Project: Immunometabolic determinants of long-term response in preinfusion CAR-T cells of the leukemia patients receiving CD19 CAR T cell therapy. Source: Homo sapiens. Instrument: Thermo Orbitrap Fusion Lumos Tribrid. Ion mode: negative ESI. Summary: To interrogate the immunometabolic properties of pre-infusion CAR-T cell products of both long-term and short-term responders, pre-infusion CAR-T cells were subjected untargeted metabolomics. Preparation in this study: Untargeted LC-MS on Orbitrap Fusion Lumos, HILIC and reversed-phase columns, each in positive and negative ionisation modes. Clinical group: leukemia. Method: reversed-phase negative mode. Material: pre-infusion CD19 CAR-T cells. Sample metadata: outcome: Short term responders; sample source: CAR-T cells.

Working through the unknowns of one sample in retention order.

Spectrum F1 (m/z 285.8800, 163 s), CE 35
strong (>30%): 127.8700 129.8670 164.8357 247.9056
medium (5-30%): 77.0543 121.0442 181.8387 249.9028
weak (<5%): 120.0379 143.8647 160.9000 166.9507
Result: Likely inorganic or metal-containing ion. Estimated probability 0.80.

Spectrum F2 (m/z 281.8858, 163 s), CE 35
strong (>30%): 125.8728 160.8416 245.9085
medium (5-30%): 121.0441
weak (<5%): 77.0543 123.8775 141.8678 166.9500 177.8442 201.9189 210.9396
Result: Likely inorganic or metal-containing ion. Estimated probability 0.80.

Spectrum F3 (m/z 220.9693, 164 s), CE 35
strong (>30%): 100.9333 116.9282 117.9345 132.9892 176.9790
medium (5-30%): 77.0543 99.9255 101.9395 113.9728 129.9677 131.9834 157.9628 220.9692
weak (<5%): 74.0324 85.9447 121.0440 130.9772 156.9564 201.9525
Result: Likely inorganic or metal-containing ion. Estimated probability 0.80.

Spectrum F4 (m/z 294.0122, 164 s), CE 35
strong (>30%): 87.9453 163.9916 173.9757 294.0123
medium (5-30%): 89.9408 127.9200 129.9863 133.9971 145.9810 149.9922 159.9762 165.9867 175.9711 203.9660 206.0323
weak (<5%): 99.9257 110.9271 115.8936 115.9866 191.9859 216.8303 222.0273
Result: Likely inorganic or metal-containing ion. Estimated probability 0.80.

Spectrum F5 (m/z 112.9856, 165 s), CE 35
strong (>30%): 68.9954 [CF3- loss of CO2]
weak (<5%): 69.0342 112.9852 [C2F3O2- precursor]
Result: [M-H]- of C2HF3O2, probably Trifluoroacetic acid, O=C(O)C(F)(F)F. Class: Carboxylic acids and derivatives. This scan alone may not settle the call. Estimated probability 0.77.
Candidates for C2HF3O2 [M-H]-, with the chance of each: Trifluoroacetic acid, O=C(O)C(F)(F)F (0.77) | not listed (0.23)

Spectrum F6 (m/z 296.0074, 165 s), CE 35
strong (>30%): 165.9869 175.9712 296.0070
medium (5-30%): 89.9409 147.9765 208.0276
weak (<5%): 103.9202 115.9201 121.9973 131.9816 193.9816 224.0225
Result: Likely inorganic or metal-containing ion. Estimated probability 0.80.

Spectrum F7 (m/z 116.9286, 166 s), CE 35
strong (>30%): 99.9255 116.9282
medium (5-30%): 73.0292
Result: Likely inorganic or metal-containing ion. This scan alone may not settle the call. Estimated probability 0.78.

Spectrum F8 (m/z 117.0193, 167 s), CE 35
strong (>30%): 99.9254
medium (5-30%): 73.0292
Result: C4H5O4-; most likely C4H6O4 as [M-H]-. No structure assigned. Much of the strong signal is not assigned to this ion. The spectrum may be mixed.

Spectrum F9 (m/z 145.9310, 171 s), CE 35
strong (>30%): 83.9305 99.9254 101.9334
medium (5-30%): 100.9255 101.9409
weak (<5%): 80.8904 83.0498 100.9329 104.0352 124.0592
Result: Likely inorganic or metal-containing ion. Estimated probability 0.80.

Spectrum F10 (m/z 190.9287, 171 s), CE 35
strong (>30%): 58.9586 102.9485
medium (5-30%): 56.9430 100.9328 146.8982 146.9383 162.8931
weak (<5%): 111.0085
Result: Likely inorganic or metal-containing ion. Estimated probability 0.80.

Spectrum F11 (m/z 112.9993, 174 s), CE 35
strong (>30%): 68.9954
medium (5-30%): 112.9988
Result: Ion formula probably C3HN2O3-. This scan alone may not settle the call. Much of the strong signal is not assigned to this ion. The spectrum may be mixed.

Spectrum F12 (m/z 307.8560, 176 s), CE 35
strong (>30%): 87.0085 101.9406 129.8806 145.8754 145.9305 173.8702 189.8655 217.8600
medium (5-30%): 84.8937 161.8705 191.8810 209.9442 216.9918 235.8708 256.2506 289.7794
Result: Likely inorganic or metal-containing ion. Estimated probability 0.80.

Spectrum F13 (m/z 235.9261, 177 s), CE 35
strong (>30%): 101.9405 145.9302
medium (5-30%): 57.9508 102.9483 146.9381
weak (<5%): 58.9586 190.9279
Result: Likely inorganic or metal-containing ion. Estimated probability 0.80.

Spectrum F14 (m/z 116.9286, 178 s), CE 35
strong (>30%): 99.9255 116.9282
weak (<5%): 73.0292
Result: Likely inorganic or metal-containing ion. This scan alone may not settle the call. Estimated probability 0.78.

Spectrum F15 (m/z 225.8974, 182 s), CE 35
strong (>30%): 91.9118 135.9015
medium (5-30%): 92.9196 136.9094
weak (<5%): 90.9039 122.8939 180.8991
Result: Likely inorganic or metal-containing ion. Estimated probability 0.80.
